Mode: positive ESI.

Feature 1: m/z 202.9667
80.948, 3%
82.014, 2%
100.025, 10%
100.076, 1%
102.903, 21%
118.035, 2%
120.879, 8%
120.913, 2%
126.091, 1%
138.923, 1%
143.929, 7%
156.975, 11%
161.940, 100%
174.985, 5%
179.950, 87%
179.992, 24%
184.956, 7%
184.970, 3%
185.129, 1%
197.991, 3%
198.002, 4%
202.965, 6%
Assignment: Likely inorganic or metal-containing ion. RT = 39 s

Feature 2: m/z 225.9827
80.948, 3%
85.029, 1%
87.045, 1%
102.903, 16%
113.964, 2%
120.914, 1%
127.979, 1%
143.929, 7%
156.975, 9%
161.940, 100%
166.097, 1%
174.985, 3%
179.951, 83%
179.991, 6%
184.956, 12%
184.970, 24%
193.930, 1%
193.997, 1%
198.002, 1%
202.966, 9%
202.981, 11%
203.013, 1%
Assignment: Likely inorganic or metal-containing ion. RT = 40 s

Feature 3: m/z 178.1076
83.050, 23% "C5H7O+ (loss of C2H9NO3)"
84.045, 33% "C4H6NO+ (loss of C3H10O3)"
85.029, 14% "C4H5O2+ (loss of C3H11NO2)"
86.061, 18% "C4H8NO+ (loss of C3H8O3)"
98.061, 23% "C5H8NO+ (loss of C2H8O3)"
100.076, 25% "C5H10NO+ (loss of C2H6O3)"
102.055, 18% "C4H8NO2+ (loss of C3H8O2)"
102.092, 40% "C5H12NO+ (loss of C2H4O3)"
110.061, 16% "C6H8NO+ (loss of CH8O3)"
113.964, 47%
118.087, 43% "C5H12NO2+ (loss of C2H4O2)"
126.026, 13%
128.071, 24% "C6H10NO2+ (loss of CH6O2)"
131.974, 27%
135.031, 18%
136.851, 13%
141.959, 12%
142.086, 13% "C7H12NO2+ (loss of 2 H2O)"
146.081, 63% "C6H12NO3+ (loss of CH4O)"
159.969, 11%
160.097, 65% "C7H14NO3+ (loss of H2O)"
178.107, 100% "C7H16NO4+ (precursor)"
Assignment: Likely formula C7H15NO4 ([M+H]+, ion C7H16NO4+). RT = 40 s.
Ranked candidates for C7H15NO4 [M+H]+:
  5-amino-6-methoxy-2-methyloxane-3,4-diol, COC1OC(C)C(O)C(O)C1N: 6%
  3-amino-4-methoxy-6-methyloxane-2,5-diol, COC1C(N)C(O)OC(C)C1O: 3%
  5-amino-2-methoxy-6-methyloxane-3,4-diol, COC1OC(C)C(N)C(O)C1O: 3%
  something else: 88%

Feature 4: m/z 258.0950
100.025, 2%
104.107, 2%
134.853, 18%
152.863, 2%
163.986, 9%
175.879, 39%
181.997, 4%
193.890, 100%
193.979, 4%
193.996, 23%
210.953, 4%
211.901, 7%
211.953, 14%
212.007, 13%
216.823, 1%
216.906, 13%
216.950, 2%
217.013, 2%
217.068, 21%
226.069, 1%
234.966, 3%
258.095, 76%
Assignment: Ion formula C9H17NNaO6+; adduct and structure open. This ion alone may not settle the call. Some main peaks are unassigned, so the spectrum may be mixed. RT = 42 s

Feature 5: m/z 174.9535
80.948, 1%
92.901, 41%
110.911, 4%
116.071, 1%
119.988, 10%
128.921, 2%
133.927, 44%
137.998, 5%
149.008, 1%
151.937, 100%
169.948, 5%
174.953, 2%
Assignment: Likely inorganic or metal-containing ion. RT = 43 s

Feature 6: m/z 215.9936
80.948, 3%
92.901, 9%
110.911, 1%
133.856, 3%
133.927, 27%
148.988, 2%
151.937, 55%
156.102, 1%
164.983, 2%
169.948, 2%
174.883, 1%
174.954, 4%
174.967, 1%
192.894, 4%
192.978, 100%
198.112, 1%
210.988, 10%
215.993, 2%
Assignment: Likely inorganic or metal-containing ion. RT = 43 s

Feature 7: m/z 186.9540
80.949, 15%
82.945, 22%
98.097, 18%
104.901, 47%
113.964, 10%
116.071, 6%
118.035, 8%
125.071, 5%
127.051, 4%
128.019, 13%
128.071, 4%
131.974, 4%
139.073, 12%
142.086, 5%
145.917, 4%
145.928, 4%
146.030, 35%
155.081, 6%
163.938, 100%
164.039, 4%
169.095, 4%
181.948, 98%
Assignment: Likely inorganic or metal-containing ion. A better scan would help confirm this. RT = 44 s

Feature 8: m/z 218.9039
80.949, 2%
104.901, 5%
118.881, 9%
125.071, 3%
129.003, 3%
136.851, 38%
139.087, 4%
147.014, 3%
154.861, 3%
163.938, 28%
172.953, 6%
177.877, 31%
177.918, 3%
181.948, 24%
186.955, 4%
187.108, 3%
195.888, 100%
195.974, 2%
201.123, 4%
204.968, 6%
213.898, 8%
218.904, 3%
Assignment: Likely inorganic or metal-containing ion. RT = 44 s

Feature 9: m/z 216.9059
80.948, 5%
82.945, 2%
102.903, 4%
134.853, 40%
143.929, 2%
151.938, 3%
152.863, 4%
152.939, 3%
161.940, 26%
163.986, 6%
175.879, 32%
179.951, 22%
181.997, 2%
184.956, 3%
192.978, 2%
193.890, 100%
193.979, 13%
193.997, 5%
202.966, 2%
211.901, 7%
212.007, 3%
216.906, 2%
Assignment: Likely inorganic or metal-containing ion. RT = 44 s

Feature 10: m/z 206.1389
83.050, 6% "C5H7O+"
84.045, 5% "C4H6NO+"
85.029, 5% "C4H5O2+"
88.076, 26% "C4H10NO+"
99.045, 6% "C5H7O2+"
100.076, 8% "C5H10NO+"
111.044, 6% "C6H7O2+ (loss of C3H13NO2)"
112.076, 6% "C6H10NO+ (loss of C3H10O3)"
114.092, 4% "C6H12NO+ (loss of C3H8O3)"
116.071, 12% "C5H10NO2+ (loss of C4H10O2)"
126.091, 5% "C7H12NO+ (loss of C2H8O3)"
128.071, 10% "C6H10NO2+ (loss of C3H10O2)"
130.086, 4% "C6H12NO2+ (loss of C3H8O2)"
132.102, 12% "C6H14NO2+ (loss of C3H6O2)"
156.102, 14% "C8H14NO2+ (loss of CH6O2)"
164.939, 13%
170.081, 7%
174.113, 18% "C8H16NO3+ (loss of CH4O)"
182.950, 14%
188.092, 4%
188.129, 14% "C9H18NO3+ (loss of H2O)"
206.139, 100% "C9H20NO4+ (precursor)"
Assignment: [M+H]+ of C9H19NO4; a weak lead is 4-(dimethylamino)-2-methoxy-6-methyloxane-3,5-diol, COC1OC(C)C(O)C(N(C)C)C1O or something close to it. RT = 45 s.
Ranked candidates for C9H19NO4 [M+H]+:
  4-(dimethylamino)-2-methoxy-6-methyloxane-3,5-diol, COC1OC(C)C(O)C(N(C)C)C1O: 27%
  something else: 73%

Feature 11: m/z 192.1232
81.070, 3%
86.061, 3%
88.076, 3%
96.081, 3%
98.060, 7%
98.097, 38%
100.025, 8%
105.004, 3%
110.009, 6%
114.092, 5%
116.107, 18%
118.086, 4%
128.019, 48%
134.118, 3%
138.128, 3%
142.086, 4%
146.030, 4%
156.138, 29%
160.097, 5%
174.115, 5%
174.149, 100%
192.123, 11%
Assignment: Ion formula probably C8H18NO4+. RT = 45 s

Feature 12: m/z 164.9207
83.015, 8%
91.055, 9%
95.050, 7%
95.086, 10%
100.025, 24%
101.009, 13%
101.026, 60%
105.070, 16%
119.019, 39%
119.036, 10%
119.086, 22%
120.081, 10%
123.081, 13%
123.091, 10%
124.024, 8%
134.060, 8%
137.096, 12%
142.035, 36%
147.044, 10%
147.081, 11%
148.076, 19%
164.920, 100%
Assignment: Not annotated. RT = 46 s

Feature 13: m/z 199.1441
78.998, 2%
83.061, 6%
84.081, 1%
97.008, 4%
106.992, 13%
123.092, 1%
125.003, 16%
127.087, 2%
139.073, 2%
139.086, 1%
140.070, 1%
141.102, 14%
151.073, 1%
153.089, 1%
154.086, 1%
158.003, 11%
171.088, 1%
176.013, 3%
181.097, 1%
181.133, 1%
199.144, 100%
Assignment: Ion formula probably C10H19N2O2+. This ion alone may not settle the call. RT = 49 s

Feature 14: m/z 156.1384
82.066, 2%
83.050, 11% "C5H7O+ (loss of C4H11N)"
84.081, 4% "C5H10N+ (loss of C4H8O)"
90.948, 2%
96.045, 3%
96.081, 6% "C6H10N+ (loss of C3H8O)"
97.029, 3%
98.097, 46% "C6H12N+ (loss of C3H6O)"
110.061, 2%
110.072, 3%
110.097, 5% "C7H12N+ (loss of C2H6O)"
113.964, 4%
114.055, 15%
114.967, 2%
124.076, 3%
132.958, 2%
133.008, 6%
138.055, 2%
138.092, 3%
138.128, 5% "C9H16N+ (loss of H2O)"
139.075, 1%
156.138, 100% "C9H18NO+ (precursor)"
Assignment: Likely formula C9H17NO ([M+H]+, ion C9H18NO+). RT = 51 s

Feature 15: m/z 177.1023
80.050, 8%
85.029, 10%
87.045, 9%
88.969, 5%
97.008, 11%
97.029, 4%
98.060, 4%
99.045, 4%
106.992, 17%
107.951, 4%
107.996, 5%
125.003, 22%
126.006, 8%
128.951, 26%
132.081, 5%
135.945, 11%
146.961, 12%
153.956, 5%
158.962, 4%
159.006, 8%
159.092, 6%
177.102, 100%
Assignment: Ion formula probably C10H13N2O+. RT = 51 s

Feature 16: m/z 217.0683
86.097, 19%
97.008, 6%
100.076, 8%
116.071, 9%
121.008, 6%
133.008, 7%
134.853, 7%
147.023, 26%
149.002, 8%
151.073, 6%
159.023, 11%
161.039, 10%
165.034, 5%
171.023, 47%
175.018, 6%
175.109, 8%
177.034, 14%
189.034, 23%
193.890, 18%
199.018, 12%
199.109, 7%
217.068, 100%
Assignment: No annotation. RT = 53 s

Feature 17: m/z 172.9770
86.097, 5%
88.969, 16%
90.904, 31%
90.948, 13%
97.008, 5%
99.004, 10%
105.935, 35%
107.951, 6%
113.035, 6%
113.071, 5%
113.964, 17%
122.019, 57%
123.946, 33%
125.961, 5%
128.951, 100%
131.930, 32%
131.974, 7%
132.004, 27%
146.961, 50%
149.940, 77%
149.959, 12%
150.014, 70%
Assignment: Likely inorganic or metal-containing ion. RT = 53 s

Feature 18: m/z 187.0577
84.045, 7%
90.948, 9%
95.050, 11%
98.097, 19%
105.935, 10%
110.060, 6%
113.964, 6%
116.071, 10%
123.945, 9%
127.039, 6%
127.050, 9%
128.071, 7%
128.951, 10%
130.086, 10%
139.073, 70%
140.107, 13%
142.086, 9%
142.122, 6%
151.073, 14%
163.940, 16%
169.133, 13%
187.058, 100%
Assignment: Ion formula probably C6H12NaO5+. This ion alone may not settle the call. RT = 53 s

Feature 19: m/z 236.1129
81.034, 2%
84.045, 25% "C4H6NO+"
96.045, 8% "C5H6NO+"
97.029, 4%
98.060, 10% "C5H8NO+"
99.044, 2%
108.045, 2%
109.029, 3%
116.071, 2%
118.050, 1%
126.055, 65% "C6H8NO2+"
127.039, 3%
138.055, 100% "C7H8NO2+ (loss of C2H10O4)"
140.071, 2%
141.055, 1%
144.065, 31% "C6H10NO3+ (loss of C3H8O3)"
158.081, 2%
168.065, 21% "C8H10NO3+ (loss of CH8O3)"
186.076, 20% "C8H12NO4+ (loss of CH6O2)"
204.087, 19% "C8H14NO5+ (loss of CH4O)"
218.103, 2%
236.110, 2% "C9H18NO6+ (precursor)"
Assignment: [M+H]+ of C9H17NO6; probably Methyl 2-acetamido-2-deoxy-glucopyranoside, COC1OC(CO)C(O)C(O)C1NC(C)=O or a near isomer. Likely class: Organooxygen compounds. RT = 54 s

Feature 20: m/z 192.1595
84.045, 3% "C4H6NO+"
86.061, 6% "C4H8NO+"
98.060, 11% "C5H8NO+ (loss of C4H14O2)"
98.097, 19% "C6H12N+ (loss of C3H10O3)"
99.044, 3% "C5H7O2+ (loss of C4H15NO)"
100.076, 4% "C5H10NO+ (loss of C4H12O2)"
102.092, 4% "C5H12NO+ (loss of C4H10O2)"
114.055, 4%
114.092, 4% "C6H12NO+ (loss of C3H10O2)"
116.071, 5%
116.107, 15% "C6H14NO+ (loss of C3H8O2)"
118.086, 8% "C5H12NO2+ (loss of C4H10O)"
123.964, 3%
128.019, 5%
134.118, 5% "C6H16NO2+ (loss of C3H6O)"
142.086, 8%
149.070, 4%
156.138, 11% "C9H18NO+ (loss of 2 H2O)"
160.097, 18%
174.114, 5%
174.149, 43% "C9H20NO2+ (loss of H2O)"
192.159, 100% "C9H22NO3+ (precursor)"
Assignment: Likely formula C9H21NO3 ([M+H]+, ion C9H22NO3+). RT = 54 s

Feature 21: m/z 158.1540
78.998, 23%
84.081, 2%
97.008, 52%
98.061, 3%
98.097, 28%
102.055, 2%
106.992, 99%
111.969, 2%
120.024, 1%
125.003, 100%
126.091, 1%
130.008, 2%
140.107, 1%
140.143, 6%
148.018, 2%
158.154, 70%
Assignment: Likely formula C9H19NO ([M+H]+, ion C9H20NO+). Some main peaks are unassigned, so the spectrum may be mixed. RT = 57 s

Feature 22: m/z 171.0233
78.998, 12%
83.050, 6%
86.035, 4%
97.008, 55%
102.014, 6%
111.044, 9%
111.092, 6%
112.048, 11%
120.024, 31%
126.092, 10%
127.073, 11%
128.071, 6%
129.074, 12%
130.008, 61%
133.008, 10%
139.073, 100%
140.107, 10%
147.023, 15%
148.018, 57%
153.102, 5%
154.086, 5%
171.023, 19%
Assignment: Small ions: 111.044 C6H7O2+. RT = 57 s

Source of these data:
Source given for the study: environmental samples
Instrument: Q Exactive
Preparation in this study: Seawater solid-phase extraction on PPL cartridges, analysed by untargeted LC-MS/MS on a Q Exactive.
Sample metadata: extract: PPL solid-phase extraction; material: coastal sea water DOM
Project: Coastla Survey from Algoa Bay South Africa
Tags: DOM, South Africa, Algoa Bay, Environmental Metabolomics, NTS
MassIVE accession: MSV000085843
